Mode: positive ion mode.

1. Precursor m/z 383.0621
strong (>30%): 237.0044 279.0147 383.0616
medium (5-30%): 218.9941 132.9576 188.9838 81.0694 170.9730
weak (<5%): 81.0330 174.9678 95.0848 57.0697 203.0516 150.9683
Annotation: Likely iron adduct ion: FeC12H23O10+. RT 75 s.

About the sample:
Sample origin: Homo sapiens
Mass spectrometer: Orbitrap Fusion Lumos
Run details: method: C18 HSS T3, positive mode; group: suite 3 material A; material: plasma (NIST RM 8231 suite); extract: cold ethanol protein precipitation
Data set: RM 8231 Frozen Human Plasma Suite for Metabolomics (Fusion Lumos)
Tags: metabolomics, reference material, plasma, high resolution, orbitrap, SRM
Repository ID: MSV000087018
